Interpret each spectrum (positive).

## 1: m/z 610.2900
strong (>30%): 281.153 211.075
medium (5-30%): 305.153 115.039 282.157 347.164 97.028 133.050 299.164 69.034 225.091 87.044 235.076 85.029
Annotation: Tentatively Aceroside III, OCC1(O)COC(OCC2OC(OC3CCCCc4ccc(O)c(c4)Oc4ccc(cc4)CC3)C(O)C(O)C2O)C1O or a related isomer (C30H40O12, [M+NH4]+). (p = 0.52). Retention 2.6 min.
Structure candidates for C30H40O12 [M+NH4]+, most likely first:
- 0.34 Aceroside III, OCC1(O)COC(OCC2OC(OC3CCCCc4ccc(O)c(c4)Oc4ccc(cc4)CC3)C(O)C(O)C2O)C1O
- 0.13 OCC1(O)COC(OCC2OC(OC3CCCCc4ccc(O)c(c4)Oc4cccc(c4)CC3)C(O)C(O)C2O)C1O
- 0.53 not listed
Annotated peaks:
- 69.034 C4H5O+
- 85.029 C4H5O2+
- 87.044 C4H7O2+
- 97.028 C5H5O2+
- 115.039 C5H7O3+
- 133.050 C5H9O4+
- 211.075 C14H11O2+
- 225.091 C15H13O2+
- 235.076 C16H11O2+
- 281.153 C19H21O2+
- 299.164 C19H23O3+
- 305.153 C21H21O2+

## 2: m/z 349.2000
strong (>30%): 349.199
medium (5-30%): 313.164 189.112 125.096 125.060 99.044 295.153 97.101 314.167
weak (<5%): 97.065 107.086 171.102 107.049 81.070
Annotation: Tentative composition C20H29O5+. A better scan would help confirm this. (p = 0.88). Retention 2.6 min.
Annotated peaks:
- 81.070 C6H9+
- 97.065 C6H9O+
- 97.101 C7H13+
- 99.044 C5H7O2+
- 107.049 C7H7O+
- 107.086 C8H11+
- 125.060 C7H9O2+
- 125.096 C8H13O+
- 171.102 C9H15O3+ (loss of C11H14O2)
- 189.112 C9H17O4+ (loss of C11H12O)
- 295.153 C16H23O5+ (loss of C4H6)
- 349.199 C20H29O5+ precursor

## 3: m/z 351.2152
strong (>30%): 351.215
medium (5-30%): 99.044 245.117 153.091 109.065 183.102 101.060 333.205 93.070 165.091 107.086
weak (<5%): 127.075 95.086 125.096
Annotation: The ion is C20H31O5+. A better scan would help confirm this. (p = 0.96). Retention 2.6 min.
Annotated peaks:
- 93.070 C7H9+
- 95.086 C7H11+
- 99.044 C5H7O2+
- 101.060 C5H9O2+
- 107.086 C8H11+
- 109.065 C7H9O+
- 125.096 C8H13O+
- 127.075 C7H11O2+
- 153.091 C9H13O2+ (loss of C11H18O3)
- 165.091 C10H13O2+ (loss of C10H18O3)
- 183.102 C10H15O3+ (loss of C10H16O2)
- 333.205 C20H29O4+ (loss of H2O)
- 351.215 C20H31O5+ precursor

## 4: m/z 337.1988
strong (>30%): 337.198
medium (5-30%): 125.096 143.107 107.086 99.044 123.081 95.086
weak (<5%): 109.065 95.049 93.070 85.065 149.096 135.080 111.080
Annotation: Ranked ion formulas (unconfirmed): C19H29O5+ (score 0.79, explains 100%). Assuming C19H29O5+: assigned ions: 149.096 C10H13O+, 143.107 C8H15O2+, 135.080 C9H11O+, 125.096 C8H13O+, 111.080 C7H11O+, 109.065 C7H9O+, 107.086 C8H11+, 99.044 C5H7O2+, 95.086 C7H11+, 95.049 C6H7O+, 93.070 C7H9+, 85.065 C5H9O+. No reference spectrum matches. Retention 2.7 min.

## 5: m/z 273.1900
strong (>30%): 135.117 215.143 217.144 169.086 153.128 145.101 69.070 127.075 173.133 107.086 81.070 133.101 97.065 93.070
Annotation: Tentative composition C14H26NO4+. What was isolated is the M+1 isotope of that ion. (p = 0.66). Retention 2.6 min.

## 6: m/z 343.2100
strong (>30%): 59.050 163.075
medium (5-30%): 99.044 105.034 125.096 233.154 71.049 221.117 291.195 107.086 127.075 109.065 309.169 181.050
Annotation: Tentative composition C18H31O6+. (p = 0.78). Retention 2.6 min.
Annotated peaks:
- 59.050 C3H7O+
- 71.049 C4H7O+
- 99.044 C5H7O2+
- 105.034 C7H5O+
- 107.086 C8H11+
- 109.065 C7H9O+
- 125.096 C8H13O+
- 127.075 C7H11O2+
- 163.075 C10H11O2+ (loss of C8H20O4)
- 181.050 C9H9O4+ (loss of C9H22O2)
- 233.154 C15H21O2+ (loss of C3H10O4)
- 309.169 C17H25O5+ (loss of CH6O)

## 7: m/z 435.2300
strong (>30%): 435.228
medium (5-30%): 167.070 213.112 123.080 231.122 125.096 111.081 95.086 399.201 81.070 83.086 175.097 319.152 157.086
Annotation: Tentative composition C26H36KO3+. This ion alone may not settle the call. (p = 0.79). Retention 2.7 min.
Annotated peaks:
- 81.070 C6H9+
- 83.086 C6H11+
- 95.086 C7H11+
- 111.081 C7H11O+
- 125.096 C8H13O+
- 157.086 C8H13O3+
- 167.070 C9H11O3+
- 435.228 C26H36KO3+ precursor

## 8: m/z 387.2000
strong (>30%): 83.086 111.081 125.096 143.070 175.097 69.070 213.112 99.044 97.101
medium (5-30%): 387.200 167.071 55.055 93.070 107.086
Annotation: Tentative composition C19H31O8+. A better scan would help confirm this. (p = 0.73). Retention 2.8 min.
Annotated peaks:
- 55.055 C4H7+
- 69.070 C5H9+
- 83.086 C6H11+
- 93.070 C7H9+
- 97.101 C7H13+
- 99.044 C5H7O2+
- 107.086 C8H11+
- 111.081 C7H11O+
- 125.096 C8H13O+
- 143.070 C7H11O3+
- 167.071 C9H11O3+
- 175.097 C8H15O4+
- 213.112 C11H17O4+ (loss of C8H14O4)
- 387.200 C19H31O8+ precursor

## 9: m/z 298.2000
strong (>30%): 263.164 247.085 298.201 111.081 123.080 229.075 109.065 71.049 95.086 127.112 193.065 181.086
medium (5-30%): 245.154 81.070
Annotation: Tentative composition C16H28NO4+. (p = 0.61). Retention 2.8 min.
Annotated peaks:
- 71.049 C4H7O+
- 81.070 C6H9+
- 95.086 C7H11+
- 109.065 C7H9O+ (loss of C9H19NO3)
- 111.081 C7H11O+ (loss of C9H17NO3)
- 127.112 C8H15O+ (loss of C8H13NO3)
- 181.086 C10H13O3+ (loss of C6H15NO)
- 245.154 C16H21O2+ (loss of 2 H2O + NH3)
- 263.164 C16H23O3+ (loss of H2O + NH3)
- 298.201 C16H28NO4+ precursor

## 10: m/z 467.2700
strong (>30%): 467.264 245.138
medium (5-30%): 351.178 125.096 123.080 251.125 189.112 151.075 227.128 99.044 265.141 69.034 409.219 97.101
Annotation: Fragments with one fitting formula: 97.101 C7H13+. No confident formula. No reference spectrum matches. Retention 2.6 min.

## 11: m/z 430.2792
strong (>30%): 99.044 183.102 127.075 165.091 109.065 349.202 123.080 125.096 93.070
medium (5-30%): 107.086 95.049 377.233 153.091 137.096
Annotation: Ion C22H40NO7+, likely [M+NH4]+ of C22H36O7; structure open. A better scan would help confirm this. (p = 0.87). Retention 2.6 min.
Annotated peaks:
- 93.070 C7H9+
- 95.049 C6H7O+
- 99.044 C5H7O2+
- 107.086 C8H11+
- 109.065 C7H9O+
- 125.096 C8H13O+
- 127.075 C7H11O2+
- 137.096 C9H13O+
- 153.091 C9H13O2+
- 165.091 C10H13O2+
- 183.102 C10H15O3+
- 349.202 C20H29O5+ (loss of C2H11NO2)
- 377.233 C22H33O5+ (loss of 2 H2O + NH3)

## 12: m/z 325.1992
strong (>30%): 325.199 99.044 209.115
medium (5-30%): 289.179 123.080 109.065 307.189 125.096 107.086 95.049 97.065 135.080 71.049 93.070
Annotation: Tentative composition C18H29O5+. (p = 0.88). Retention 2.6 min.
Annotated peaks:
- 71.049 C4H7O+
- 93.070 C7H9+
- 95.049 C6H7O+
- 97.065 C6H9O+
- 99.044 C5H7O2+
- 107.086 C8H11+
- 109.065 C7H9O+
- 125.096 C8H13O+
- 135.080 C9H11O+ (loss of C9H18O4)
- 289.179 C18H25O3+ (loss of 2 H2O)
- 307.189 C18H27O4+ (loss of H2O)
- 325.199 C18H29O5+ precursor

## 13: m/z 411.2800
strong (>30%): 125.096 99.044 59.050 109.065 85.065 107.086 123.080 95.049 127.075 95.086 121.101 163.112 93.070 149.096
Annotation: Fragments with one fitting formula: 121.101 C9H13+, 107.086 C8H11+, 95.086 C7H11+, 93.070 C7H9+, 59.050 C3H7O+. No confident formula. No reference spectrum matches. Retention 2.7 min.

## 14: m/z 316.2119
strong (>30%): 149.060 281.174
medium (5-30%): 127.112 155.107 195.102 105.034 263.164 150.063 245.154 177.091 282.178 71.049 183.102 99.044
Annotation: Ion C16H30NO5+, likely [M+NH4]+ of C16H26O5; structure open. (p = 0.78). Retention 2.7 min.
Annotated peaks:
- 71.049 C4H7O+
- 99.044 C5H7O2+
- 105.034 C7H5O+
- 127.112 C8H15O+ (loss of C8H15NO4)
- 149.060 C9H9O2+ (loss of C7H21NO3)
- 155.107 C9H15O2+ (loss of C7H15NO3)
- 183.102 C10H15O3+ (loss of C6H15NO2)
- 245.154 C16H21O2+ (loss of H9NO3)
- 263.164 C16H23O3+ (loss of 2 H2O + NH3)
- 281.174 C16H25O4+ (loss of H2O + NH3)

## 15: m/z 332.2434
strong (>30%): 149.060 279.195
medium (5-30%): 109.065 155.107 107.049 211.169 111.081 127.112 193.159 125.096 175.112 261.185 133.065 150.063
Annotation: Ion C17H34NO5+, likely [M+NH4]+ of C17H30O5; structure open. (p = 0.79). Retention 2.7 min.
Annotated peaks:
- 107.049 C7H7O+
- 109.065 C7H9O+
- 111.081 C7H11O+
- 125.096 C8H13O+
- 127.112 C8H15O+
- 133.065 C9H9O+ (loss of C8H25NO4)
- 149.060 C9H9O2+ (loss of C8H25NO3)
- 155.107 C9H15O2+ (loss of C8H19NO3)
- 175.112 C12H15O+ (loss of C5H19NO4)
- 211.169 C13H23O2+ (loss of C4H11NO3)
- 261.185 C17H25O2+ (loss of H9NO3)
- 279.195 C17H27O3+ (loss of 2 H2O + NH3)

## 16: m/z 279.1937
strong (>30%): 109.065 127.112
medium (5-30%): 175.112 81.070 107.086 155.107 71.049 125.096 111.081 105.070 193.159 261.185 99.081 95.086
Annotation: Tentative composition C17H27O3+. (p = 0.80). Retention 2.7 min.
Annotated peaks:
- 71.049 C4H7O+
- 81.070 C6H9+ (loss of C11H18O3)
- 95.086 C7H11+ (loss of C10H16O3)
- 99.081 C6H11O+ (loss of C11H16O2)
- 105.070 C8H9+ (loss of C9H18O3)
- 107.086 C8H11+ (loss of C9H16O3)
- 109.065 C7H9O+ (loss of C10H18O2)
- 111.081 C7H11O+ (loss of C10H16O2)
- 125.096 C8H13O+ (loss of C9H14O2)
- 127.112 C8H15O+ (loss of C9H12O2)
- 155.107 C9H15O2+ (loss of C8H12O)
- 175.112 C12H15O+ (loss of C5H12O2)
- 193.159 C13H21O+ (loss of C4H6O2)
- 261.185 C17H25O2+ (loss of H2O)

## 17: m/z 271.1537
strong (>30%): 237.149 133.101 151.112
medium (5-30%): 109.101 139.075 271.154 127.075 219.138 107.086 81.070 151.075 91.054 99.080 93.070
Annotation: Tentative composition C14H23O5+. A better scan would help confirm this. (p = 0.72). Retention 2.6 min.
Annotated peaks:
- 81.070 C6H9+ (loss of C8H14O5)
- 91.054 C7H7+ (loss of C7H16O5)
- 93.070 C7H9+ (loss of C7H14O5)
- 99.080 C6H11O+ (loss of C8H12O4)
- 107.086 C8H11+ (loss of C6H12O5)
- 109.101 C8H13+ (loss of C6H10O5)
- 127.075 C7H11O2+ (loss of C7H12O3)
- 133.101 C10H13+ (loss of C4H10O5)
- 139.075 C8H11O2+ (loss of C6H12O3)
- 151.075 C9H11O2+ (loss of C5H12O3)
- 151.112 C10H15O+ (loss of C4H8O4)
- 271.154 C14H23O5+ precursor

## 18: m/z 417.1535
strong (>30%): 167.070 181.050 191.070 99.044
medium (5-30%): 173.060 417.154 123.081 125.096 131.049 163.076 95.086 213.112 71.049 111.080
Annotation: The ion is C22H25O8+. A better scan would help confirm this. (p = 0.93). Retention 2.7 min.
Annotated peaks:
- 71.049 C4H7O+
- 95.086 C7H11+
- 99.044 C5H7O2+
- 111.080 C7H11O+
- 125.096 C8H13O+
- 131.049 C9H7O+
- 163.076 C10H11O2+
- 167.070 C9H11O3+
- 173.060 C11H9O2+
- 181.050 C9H9O4+
- 191.070 C11H11O3+
- 213.112 C11H17O4+
- 417.154 C22H25O8+ precursor

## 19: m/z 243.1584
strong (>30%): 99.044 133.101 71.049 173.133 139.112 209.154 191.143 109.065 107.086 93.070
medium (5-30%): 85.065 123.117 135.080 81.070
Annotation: Ion C13H23O4+, likely [M+H]+ of C13H22O4; structure open. (p = 0.90). Retention 2.7 min.
Annotated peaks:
- 71.049 C4H7O+ (loss of C9H16O3)
- 81.070 C6H9+ (loss of C7H14O4)
- 85.065 C5H9O+ (loss of C8H14O3)
- 93.070 C7H9+ (loss of C6H14O4)
- 99.044 C5H7O2+ (loss of C8H16O2)
- 107.086 C8H11+ (loss of C5H12O4)
- 109.065 C7H9O+ (loss of C6H14O3)
- 123.117 C9H15+ (loss of C4H8O4)
- 133.101 C10H13+ (loss of C3H10O4)
- 139.112 C9H15O+ (loss of C4H8O3)

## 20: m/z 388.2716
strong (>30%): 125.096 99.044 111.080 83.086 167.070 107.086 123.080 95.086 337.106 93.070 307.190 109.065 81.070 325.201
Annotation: Tentative composition C20H38NO6+. This ion alone may not settle the call. (p = 0.68). Retention 2.7 min.
Annotated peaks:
- 81.070 C6H9+
- 83.086 C6H11+
- 93.070 C7H9+
- 95.086 C7H11+
- 99.044 C5H7O2+
- 107.086 C8H11+
- 109.065 C7H9O+
- 111.080 C7H11O+
- 125.096 C8H13O+
- 167.070 C9H11O3+
- 307.190 C18H27O4+ (loss of C2H11NO2)
- 325.201 C18H29O5+ (loss of C2H9NO)

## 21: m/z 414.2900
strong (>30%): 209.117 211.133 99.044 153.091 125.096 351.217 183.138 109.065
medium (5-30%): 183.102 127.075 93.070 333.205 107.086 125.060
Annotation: Fragments with one fitting formula: 107.086 C8H11+, 93.070 C7H9+. No confident formula. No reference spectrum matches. Retention 2.6 min.

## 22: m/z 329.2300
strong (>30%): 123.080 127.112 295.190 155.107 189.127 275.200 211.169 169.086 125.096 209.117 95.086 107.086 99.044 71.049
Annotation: Ion C18H33O5+, likely [M+H]+ of C18H32O5; structure open. (p = 0.84). Retention 2.7 min.
Annotated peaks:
- 71.049 C4H7O+
- 95.086 C7H11+
- 99.044 C5H7O2+
- 107.086 C8H11+
- 125.096 C8H13O+
- 127.112 C8H15O+
- 155.107 C9H15O2+ (loss of C9H18O3)
- 169.086 C9H13O3+ (loss of C9H20O2)
- 211.169 C13H23O2+ (loss of C5H10O3)
- 275.200 C18H27O2+ (loss of 3 H2O)
- 295.190 C17H27O4+ (loss of CH6O)

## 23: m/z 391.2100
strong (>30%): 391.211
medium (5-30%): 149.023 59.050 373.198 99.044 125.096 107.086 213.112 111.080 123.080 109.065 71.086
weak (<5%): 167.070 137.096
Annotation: Tentative composition C20H32NaO6+. A better scan would help confirm this. (p = 0.68). Retention 2.6 min.
Annotated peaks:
- 59.050 C3H7O+
- 71.086 C5H11+
- 99.044 C5H7O2+
- 107.086 C8H11+
- 109.065 C7H9O+
- 111.080 C7H11O+
- 125.096 C8H13O+
- 137.096 C9H13O+
- 149.023 C8H5O3+
- 167.070 C9H11O3+
- 213.112 C11H17O4+ (loss of C9H15NaO2)
- 373.198 C20H30NaO5+ (loss of H2O)
- 391.211 C20H32NaO6+ precursor

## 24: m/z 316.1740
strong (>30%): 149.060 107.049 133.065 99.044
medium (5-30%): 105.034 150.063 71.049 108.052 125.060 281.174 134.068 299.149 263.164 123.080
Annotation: Tentative composition C15H26NO6+. (p = 0.59). Retention 2.7 min.
Annotated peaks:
- 71.049 C4H7O+
- 99.044 C5H7O2+
- 105.034 C7H5O+
- 107.049 C7H7O+
- 125.060 C7H9O2+ (loss of C8H17NO4)
- 133.065 C9H9O+ (loss of C6H17NO5)
- 149.060 C9H9O2+ (loss of C6H17NO4)
- 299.149 C15H23O6+ (loss of NH3)

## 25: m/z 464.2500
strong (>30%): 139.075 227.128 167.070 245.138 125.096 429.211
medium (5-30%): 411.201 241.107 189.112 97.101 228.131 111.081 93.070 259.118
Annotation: Tentative composition C21H38NO10+. Retention 2.7 min.
Annotated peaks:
- 93.070 C7H9+
- 97.101 C7H13+
- 111.081 C7H11O+
- 125.096 C8H13O+
- 139.075 C8H11O2+
- 167.070 C9H11O3+
- 189.112 C9H17O4+
- 227.128 C12H19O4+
- 241.107 C12H17O5+
- 245.138 C12H21O5+
- 259.118 C12H19O6+
- 411.201 C21H31O8+ (loss of 2 H2O + NH3)
- 429.211 C21H33O9+ (loss of H2O + NH3)

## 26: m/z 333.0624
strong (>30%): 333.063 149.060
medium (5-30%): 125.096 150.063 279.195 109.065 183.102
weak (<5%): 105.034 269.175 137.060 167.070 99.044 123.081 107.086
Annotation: Tentatively Sulfadimethoxine, COc1cc(NS(=O)(=O)c2ccc(N)cc2)nc(OC)n1 or a related isomer (C12H14N4O4S, [M+Na]+). This ion alone may not settle the call. (p = 0.64). Retention 2.6 min.
Annotated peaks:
- 99.044 C5H7O2+
- 105.034 C7H5O+
- 107.086 C8H11+
- 109.065 C7H9O+
- 125.096 C8H13O+
- 137.060 C8H9O2+ (loss of C4H5N4NaO2S)
- 149.060 C9H9O2+ (loss of C3H5N4NaO2S)
- 167.070 C9H11O3+ (loss of C3H3N4NaOS)
- 183.102 C11H14NNa+•
- 333.063 C12H14N4NaO4S+ precursor

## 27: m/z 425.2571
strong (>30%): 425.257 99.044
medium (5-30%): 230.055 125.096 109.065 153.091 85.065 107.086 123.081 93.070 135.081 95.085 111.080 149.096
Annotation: Fragments with one fitting formula: 107.086 C8H11+, 95.085 C7H11+, 93.070 C7H9+. No confident formula. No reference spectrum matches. Retention 2.7 min.

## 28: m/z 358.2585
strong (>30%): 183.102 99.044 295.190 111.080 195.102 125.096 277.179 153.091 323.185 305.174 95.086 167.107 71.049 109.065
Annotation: Ion C19H36NO5+, likely [M+NH4]+ of C19H32O5; structure open. (p = 0.77). Retention 2.6 min.
Annotated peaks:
- 71.049 C4H7O+
- 95.086 C7H11+
- 99.044 C5H7O2+
- 109.065 C7H9O+
- 111.080 C7H11O+
- 125.096 C8H13O+
- 153.091 C9H13O2+
- 167.107 C10H15O2+ (loss of C9H21NO3)
- 183.102 C10H15O3+ (loss of C9H21NO2)
- 195.102 C11H15O3+ (loss of C8H21NO2)
- 277.179 C17H25O3+ (loss of C2H11NO2)
- 295.190 C17H27O4+ (loss of C2H9NO)

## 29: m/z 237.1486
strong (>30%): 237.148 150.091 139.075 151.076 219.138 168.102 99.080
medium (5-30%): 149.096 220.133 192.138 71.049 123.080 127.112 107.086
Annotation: Ion C14H21O3+, likely [M+H]+ of C14H20O3; structure open. (p = 0.86). Retention 2.6 min.
Annotated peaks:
- 71.049 C4H7O+ (loss of C10H14O2)
- 99.080 C6H11O+ (loss of C8H10O2)
- 107.086 C8H11+ (loss of C6H10O3)
- 127.112 C8H15O+ (loss of C6H6O2)
- 139.075 C8H11O2+ (loss of C6H10O)
- 149.096 C10H13O+ (loss of C4H8O2)
- 151.076 C9H11O2+ (loss of C5H10O)
- 219.138 C14H19O2+ (loss of H2O)
- 237.148 C14H21O3+ precursor

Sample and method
Organism: Homo sapiens
Mass spectrometer: Q Exactive
Study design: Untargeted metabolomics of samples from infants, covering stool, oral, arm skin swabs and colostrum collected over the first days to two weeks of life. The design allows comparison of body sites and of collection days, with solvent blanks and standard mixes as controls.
Extract: ethanol-water (9:1)
Method: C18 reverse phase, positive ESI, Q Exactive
Material: arm skin swab
Time: day 6
Keywords: SEED, untargeted metabolomics, fecal
